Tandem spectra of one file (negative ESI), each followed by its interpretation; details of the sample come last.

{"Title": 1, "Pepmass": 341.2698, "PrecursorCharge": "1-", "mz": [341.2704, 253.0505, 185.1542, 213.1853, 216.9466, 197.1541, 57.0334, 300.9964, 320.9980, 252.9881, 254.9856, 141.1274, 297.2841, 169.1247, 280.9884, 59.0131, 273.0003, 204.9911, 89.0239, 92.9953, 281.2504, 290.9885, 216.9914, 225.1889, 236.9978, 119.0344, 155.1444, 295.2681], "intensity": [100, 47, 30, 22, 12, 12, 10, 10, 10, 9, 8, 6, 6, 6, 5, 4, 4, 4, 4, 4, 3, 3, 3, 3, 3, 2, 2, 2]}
Formula: undetermined. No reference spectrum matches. Eluted at 7.0 min. Energy setting: 40.

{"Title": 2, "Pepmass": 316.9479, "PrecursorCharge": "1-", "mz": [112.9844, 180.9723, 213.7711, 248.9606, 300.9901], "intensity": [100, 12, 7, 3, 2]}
Likely salt cluster ion: C5HO6F6Na2-. Confidence 0.95. Eluted at 7.0 min. Energy setting: 40.

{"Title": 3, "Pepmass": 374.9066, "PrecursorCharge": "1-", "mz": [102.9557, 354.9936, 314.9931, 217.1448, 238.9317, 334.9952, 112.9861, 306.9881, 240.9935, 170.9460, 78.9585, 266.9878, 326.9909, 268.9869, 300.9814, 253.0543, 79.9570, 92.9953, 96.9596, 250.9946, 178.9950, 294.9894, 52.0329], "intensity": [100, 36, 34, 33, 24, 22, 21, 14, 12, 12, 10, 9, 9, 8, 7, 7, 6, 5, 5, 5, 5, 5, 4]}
Likely salt cluster ion: C5H5O10ClNa5-. Confidence 0.78. The spectrum may be mixed. Eluted at 7.0 min. Energy setting: 40.

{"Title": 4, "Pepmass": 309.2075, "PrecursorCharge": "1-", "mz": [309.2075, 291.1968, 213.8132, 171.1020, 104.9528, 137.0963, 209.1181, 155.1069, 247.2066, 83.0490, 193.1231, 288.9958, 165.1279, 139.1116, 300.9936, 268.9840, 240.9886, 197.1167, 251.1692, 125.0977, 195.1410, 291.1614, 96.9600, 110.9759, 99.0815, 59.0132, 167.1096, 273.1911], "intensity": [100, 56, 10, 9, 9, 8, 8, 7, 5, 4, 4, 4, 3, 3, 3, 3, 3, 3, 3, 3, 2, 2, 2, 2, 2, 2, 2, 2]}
Formula: undetermined. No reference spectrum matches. Eluted at 7.0 min. Energy setting: 40.

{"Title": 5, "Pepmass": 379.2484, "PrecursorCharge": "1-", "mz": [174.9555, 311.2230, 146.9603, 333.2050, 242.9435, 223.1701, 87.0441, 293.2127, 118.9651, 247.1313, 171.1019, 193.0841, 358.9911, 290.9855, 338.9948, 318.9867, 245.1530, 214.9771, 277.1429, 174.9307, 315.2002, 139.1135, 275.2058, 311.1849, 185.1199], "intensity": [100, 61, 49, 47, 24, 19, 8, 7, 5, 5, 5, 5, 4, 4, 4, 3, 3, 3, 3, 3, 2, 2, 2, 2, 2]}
Losses from the precursor: C2H6O to 333.2050. Formula: undetermined. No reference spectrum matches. The spectrum may be mixed. Eluted at 7.0 min. Energy setting: 40.

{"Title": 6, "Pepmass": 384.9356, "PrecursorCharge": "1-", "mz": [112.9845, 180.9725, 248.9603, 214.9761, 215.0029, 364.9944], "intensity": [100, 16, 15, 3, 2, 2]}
Likely salt cluster ion: C6O6F9Na2-. Confidence 0.96. Eluted at 7.0 min. Energy setting: 40.

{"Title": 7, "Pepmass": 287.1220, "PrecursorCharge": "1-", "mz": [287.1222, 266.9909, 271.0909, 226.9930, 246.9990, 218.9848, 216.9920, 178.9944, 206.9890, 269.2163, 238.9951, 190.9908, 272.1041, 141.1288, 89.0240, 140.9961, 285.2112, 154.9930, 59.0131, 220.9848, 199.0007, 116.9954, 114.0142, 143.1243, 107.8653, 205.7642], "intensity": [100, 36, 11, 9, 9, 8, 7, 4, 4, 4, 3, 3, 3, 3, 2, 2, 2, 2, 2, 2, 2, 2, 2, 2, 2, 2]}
Formula: undetermined. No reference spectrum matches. The spectrum may be mixed. Eluted at 7.0 min. Energy setting: 40.

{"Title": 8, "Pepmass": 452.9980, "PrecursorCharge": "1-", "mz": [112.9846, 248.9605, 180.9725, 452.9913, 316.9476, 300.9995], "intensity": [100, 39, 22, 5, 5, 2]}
Reads as inorganic or metal-containing ion. Confidence 0.80. The spectrum may be mixed. Eluted at 7.0 min. Energy setting: 40.

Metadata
Species: Triticum aestivum
Mass spectrometer: Thermo Q Exactive HF-X Orbitrap
Extract: 80% methanol
Method: negative polarity, C18
Material: grain
Strain: Zhoumai 22
This injection: cultivar: ZM22; chromatography: Reversed phase; Thermo Hypersil GOLD C18 (100 x 2.1mm, 1.9um)
Title: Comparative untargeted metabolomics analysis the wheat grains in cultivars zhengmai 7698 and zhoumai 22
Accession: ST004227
